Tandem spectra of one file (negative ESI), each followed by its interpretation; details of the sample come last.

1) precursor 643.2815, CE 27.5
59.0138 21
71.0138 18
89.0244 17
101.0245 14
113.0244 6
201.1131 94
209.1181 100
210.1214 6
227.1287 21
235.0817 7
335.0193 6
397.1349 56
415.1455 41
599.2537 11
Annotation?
Small ions: 113.0244 C5H5O3-, 101.0245 C4H5O3-, 89.0244 C3H5O3-, 71.0138 C3H3O2-, 59.0138 C2H3O2-.

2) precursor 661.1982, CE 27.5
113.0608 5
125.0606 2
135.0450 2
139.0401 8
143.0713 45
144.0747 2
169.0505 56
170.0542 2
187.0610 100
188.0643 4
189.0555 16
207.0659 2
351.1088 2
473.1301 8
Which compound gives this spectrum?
Small ions: 143.0713 C7H11O3-, 139.0401 C7H7O3-. Tentative formulas, best first: C22H38N4O17P- (95% of fragment height).

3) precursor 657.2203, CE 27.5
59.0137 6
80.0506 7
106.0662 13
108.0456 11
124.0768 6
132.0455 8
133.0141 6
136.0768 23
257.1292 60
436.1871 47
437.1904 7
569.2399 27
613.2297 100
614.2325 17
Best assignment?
Small ions: 136.0768 C8H10NO-, 132.0455 C8H6NO-, 124.0768 C7H10NO-, 108.0456 C6H6NO-, 106.0662 C7H8N-, 80.0506 C5H6N-, 59.0137 C2H3O2-.

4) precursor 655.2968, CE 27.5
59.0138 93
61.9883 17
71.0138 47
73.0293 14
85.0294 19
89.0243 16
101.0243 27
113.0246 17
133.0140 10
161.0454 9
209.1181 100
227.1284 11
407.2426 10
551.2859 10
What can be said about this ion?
Tentative composition C32H47O14-. (p = 0.78).
Assigned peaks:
  551.2859 C29H43O10-
  209.1181 C12H17O3-
  161.0454 C6H9O5-
  133.0140 C4H5O5-
  113.0246 C5H5O3-
  101.0243 C4H5O3-
  89.0243 C3H5O3-
  85.0294 C4H5O2-
  73.0293 C3H5O2-
  71.0138 C3H3O2-
  59.0138 C2H3O2-

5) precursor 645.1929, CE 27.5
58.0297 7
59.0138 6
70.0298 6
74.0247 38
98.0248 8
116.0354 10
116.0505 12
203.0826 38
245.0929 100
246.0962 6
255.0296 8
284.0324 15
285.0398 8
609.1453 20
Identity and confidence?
Small ions: 116.0505 C8H6N-, 116.0354 C4H6NO3-, 98.0248 C4H4NO2-, 74.0247 C2H4NO2-, 70.0298 C3H4NO-, 59.0138 C2H3O2-, 58.0297 C2H4NO-.

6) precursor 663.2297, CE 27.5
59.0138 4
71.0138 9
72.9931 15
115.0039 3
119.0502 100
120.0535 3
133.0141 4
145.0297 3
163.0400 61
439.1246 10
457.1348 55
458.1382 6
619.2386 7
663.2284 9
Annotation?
Ion C32H39O15-, likely [M-H]- of C32H40O15; structure open. (p = 0.88).
Assigned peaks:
  663.2284 precursor
  439.1246 C20H23O11-
  163.0400 C9H7O3-
  133.0141 C4H5O5-
  119.0502 C8H7O-
  72.9931 C2HO3-
  71.0138 C3H3O2-

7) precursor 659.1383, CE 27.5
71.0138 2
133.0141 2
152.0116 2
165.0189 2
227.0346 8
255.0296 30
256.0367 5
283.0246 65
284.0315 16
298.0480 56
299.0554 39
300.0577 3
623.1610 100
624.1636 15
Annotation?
The ion is C28H32ClO16-.

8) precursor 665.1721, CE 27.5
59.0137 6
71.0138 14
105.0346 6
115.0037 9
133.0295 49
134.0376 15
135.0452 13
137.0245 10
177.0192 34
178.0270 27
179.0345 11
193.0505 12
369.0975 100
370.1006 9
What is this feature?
Ion C30H33O17-, likely [M-H]- of C30H34O17; structure open. (p = 0.98).
Assigned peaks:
  193.0505 C10H9O4-
  178.0270 C9H6O4-•
  177.0192 C9H5O4-
  137.0245 C7H5O3-
  135.0452 C8H7O2-
  134.0376 C8H6O2-•
  133.0295 C8H5O2-
  115.0037 C4H3O4-
  105.0346 C7H5O-
  71.0138 C3H3O2-
  59.0137 C2H3O2-

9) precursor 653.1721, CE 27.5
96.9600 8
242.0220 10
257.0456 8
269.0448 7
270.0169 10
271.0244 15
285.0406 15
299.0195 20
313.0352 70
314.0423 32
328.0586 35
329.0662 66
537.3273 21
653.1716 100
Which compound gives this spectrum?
Ion C29H33O17-, likely [M-H]- of C29H34O17; structure open.

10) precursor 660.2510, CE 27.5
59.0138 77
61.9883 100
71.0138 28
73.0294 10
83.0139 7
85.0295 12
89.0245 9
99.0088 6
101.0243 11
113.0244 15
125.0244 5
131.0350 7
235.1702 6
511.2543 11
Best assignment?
Tentative composition C29H42NO16-. (p = 0.83).
Assigned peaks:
  235.1702 C15H23O2-
  131.0350 C5H7O4-
  125.0244 C6H5O3-
  113.0244 C5H5O3-
  101.0243 C4H5O3-
  99.0088 C4H3O3-
  89.0245 C3H5O3-
  85.0295 C4H5O2-
  83.0139 C4H3O2-
  73.0294 C3H5O2-
  71.0138 C3H3O2-
  59.0138 C2H3O2-

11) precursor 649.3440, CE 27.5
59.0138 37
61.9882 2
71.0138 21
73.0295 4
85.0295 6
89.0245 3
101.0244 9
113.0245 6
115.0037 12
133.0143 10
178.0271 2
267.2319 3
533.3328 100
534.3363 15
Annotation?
Tentative composition C31H53O14-.

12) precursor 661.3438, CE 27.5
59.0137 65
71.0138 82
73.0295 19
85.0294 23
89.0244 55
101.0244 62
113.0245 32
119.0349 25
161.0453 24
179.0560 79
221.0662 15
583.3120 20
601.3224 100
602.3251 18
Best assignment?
The ion is C32H53O14-. (p = 0.99).
Assigned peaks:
  179.0560 C6H11O6-
  161.0453 C6H9O5-
  119.0349 C4H7O4-
  113.0245 C5H5O3-
  101.0244 C4H5O3-
  89.0244 C3H5O3-
  85.0294 C4H5O2-
  73.0295 C3H5O2-
  71.0138 C3H3O2-
  59.0137 C2H3O2-

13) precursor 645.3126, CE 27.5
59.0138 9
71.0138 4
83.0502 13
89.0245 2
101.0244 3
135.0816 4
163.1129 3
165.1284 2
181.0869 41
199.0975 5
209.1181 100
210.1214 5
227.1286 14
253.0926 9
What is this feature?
Tentative composition C31H49O14-. (p = 0.81).
Assigned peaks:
  253.0926 C9H17O8-
  227.1286 C12H19O4-
  209.1181 C12H17O3-
  199.0975 C10H15O4-
  181.0869 C10H13O3-
  83.0502 C5H7O-
  71.0138 C3H3O2-
  59.0138 C2H3O2-

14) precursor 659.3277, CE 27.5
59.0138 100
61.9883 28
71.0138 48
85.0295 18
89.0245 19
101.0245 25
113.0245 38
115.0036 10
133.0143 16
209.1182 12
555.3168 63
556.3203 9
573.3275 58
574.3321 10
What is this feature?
Tentative composition C32H51O14-. (p = 0.63).
Assigned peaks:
  209.1182 C12H17O3-
  133.0143 C4H5O5-
  115.0036 C4H3O4-
  113.0245 C5H5O3-
  101.0245 C4H5O3-
  89.0245 C3H5O3-
  85.0295 C4H5O2-
  71.0138 C3H3O2-
  59.0138 C2H3O2-

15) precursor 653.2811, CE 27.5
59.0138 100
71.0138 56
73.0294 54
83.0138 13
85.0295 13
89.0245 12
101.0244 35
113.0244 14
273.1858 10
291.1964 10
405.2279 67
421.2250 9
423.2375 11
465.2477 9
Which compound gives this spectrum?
Tentative composition C32H45O14-. (p = 0.85).
Assigned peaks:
  421.2250 C23H33O7-
  291.1964 C18H27O3-
  273.1858 C18H25O2-
  113.0244 C5H5O3-
  101.0244 C4H5O3-
  89.0245 C3H5O3-
  85.0295 C4H5O2-
  83.0138 C4H3O2-
  73.0294 C3H5O2-
  71.0138 C3H3O2-
  59.0138 C2H3O2-

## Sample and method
Species named by the depositors: Solanum nigrum
Acquired on: Q Exactive
Data set: Reference metabolome of Solanum nigrum, several tissues, redundant spectra removed
